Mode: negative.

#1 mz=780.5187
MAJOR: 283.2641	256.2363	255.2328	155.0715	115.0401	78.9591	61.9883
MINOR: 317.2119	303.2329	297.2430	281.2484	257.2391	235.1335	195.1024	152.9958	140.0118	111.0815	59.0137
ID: Best ion formula, uncertain: C41H76NNaO9P-. This ion alone may not settle the call. (p = 0.55). CE 27.5.

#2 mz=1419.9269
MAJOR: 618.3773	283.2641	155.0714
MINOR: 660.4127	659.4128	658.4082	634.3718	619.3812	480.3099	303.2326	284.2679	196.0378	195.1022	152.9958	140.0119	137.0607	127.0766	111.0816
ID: Unknown. CE 27.5.

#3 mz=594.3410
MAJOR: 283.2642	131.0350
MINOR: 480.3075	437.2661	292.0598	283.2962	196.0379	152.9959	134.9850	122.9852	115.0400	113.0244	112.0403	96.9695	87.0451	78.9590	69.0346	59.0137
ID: A weak lead: PE 23:1;O2, C28H54NO10P, [M-H]-. (p = 0.68). CE 27.5.

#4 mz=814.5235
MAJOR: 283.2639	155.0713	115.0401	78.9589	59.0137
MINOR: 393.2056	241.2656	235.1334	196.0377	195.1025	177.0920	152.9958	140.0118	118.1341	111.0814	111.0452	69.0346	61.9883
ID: Best ion formula, uncertain: C43H77NO11P-. Class: Glycerophospholipids. (p = 0.67). CE 27.5.

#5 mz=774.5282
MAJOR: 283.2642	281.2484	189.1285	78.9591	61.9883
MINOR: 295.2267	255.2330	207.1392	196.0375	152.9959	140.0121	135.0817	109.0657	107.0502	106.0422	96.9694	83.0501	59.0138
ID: Unknown. CE 27.5.

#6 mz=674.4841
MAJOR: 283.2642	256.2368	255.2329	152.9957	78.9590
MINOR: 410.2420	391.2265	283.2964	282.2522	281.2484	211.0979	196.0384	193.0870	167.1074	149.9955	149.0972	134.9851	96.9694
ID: [M-H]- of PA 34:1, C37H71O8P. The selected precursor is its M+1 isotope peak. (p = 0.90). CE 27.5.

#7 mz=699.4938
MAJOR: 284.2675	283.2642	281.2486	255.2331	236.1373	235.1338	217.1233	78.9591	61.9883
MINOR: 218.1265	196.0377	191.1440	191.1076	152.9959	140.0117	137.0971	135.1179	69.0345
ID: Not annotated. CE 27.5.

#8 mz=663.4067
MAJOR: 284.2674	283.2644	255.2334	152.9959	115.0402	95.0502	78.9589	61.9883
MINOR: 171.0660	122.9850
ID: No confident match or formula. CE 27.5.

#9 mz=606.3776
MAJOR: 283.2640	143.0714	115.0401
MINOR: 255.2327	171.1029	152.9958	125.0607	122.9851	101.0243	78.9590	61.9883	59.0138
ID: Formula candidates: C30H57NO9P- (100% of fragment height). If right, neutral C30H58NO9P, [M-H]-. CE 27.5.

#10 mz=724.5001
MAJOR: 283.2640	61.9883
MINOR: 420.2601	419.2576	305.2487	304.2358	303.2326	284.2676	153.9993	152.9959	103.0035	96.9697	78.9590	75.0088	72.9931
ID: Ion formula C41H72O8P-; adduct and structure open. The selected precursor is its M+1 isotope peak. CE 27.5.

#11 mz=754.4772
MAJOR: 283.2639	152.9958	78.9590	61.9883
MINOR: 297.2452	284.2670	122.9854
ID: Formula candidates: C37H74NO10P2- (92% of fragment height). CE 27.5.

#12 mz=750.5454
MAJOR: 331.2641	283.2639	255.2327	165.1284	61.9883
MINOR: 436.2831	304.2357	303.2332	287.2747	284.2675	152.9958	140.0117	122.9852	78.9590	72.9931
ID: Formula candidates: C43H77NO7P- (92% of fragment height). CE 27.5.

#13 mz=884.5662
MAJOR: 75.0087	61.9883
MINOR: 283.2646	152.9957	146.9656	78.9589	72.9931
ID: No annotation. CE 27.5.

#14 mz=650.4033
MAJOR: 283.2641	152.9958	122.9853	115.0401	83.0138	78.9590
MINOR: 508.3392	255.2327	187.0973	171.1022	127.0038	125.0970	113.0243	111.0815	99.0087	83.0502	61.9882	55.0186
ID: Best ion formula, uncertain: C32H61NO10P-. (p = 0.52). CE 27.5.

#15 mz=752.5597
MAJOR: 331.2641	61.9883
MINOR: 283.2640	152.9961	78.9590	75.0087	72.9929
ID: Best ion formula, uncertain: C43H79NO7P-. (p = 0.59). CE 27.5.

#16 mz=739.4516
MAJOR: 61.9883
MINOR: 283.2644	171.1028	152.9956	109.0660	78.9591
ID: Formula candidates: C35H68N2O12P- (100% of fragment height). CE 27.5.

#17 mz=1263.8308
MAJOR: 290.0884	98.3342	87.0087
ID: Best ion formula, uncertain: C65H119N2O21-. This scan alone may not settle the call. (p = 0.69). CE 27.5.

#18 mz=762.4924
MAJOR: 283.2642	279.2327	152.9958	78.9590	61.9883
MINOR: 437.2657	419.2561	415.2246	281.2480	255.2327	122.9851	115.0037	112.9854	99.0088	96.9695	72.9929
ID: Not annotated. CE 27.5.

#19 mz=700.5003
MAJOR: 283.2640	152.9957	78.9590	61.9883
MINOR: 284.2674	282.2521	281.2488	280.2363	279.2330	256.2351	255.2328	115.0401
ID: Ion formula C39H72O8P-; adduct and structure open. The selected precursor is its M+1 isotope peak. (p = 0.97). CE 27.5.

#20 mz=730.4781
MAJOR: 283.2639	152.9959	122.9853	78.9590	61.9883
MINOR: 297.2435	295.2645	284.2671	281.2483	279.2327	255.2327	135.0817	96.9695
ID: Formula candidates: C35H74NO10P2- (96% of fragment height). CE 27.5.

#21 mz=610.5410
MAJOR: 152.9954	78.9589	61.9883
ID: Best ion formula, uncertain: C37H72NO5-. Some main peaks are unassigned, so the spectrum may be mixed. CE 27.5.

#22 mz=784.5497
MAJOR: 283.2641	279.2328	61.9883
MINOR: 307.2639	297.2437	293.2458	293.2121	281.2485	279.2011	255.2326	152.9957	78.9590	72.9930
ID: Best ion formula, uncertain: C43H79NO9P-. Class: Glycerophospholipids. (p = 0.70). CE 27.5.

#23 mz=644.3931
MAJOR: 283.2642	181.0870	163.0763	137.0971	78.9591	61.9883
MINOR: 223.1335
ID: Formula candidates: C33H59NO9P- (100% of fragment height). CE 27.5.

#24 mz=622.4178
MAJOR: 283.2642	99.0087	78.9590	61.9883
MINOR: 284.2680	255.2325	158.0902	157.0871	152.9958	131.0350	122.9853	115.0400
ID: No confident match or formula. CE 27.5.

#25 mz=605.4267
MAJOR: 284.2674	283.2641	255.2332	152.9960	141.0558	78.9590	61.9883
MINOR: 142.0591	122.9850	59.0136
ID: No annotation. CE 27.5.
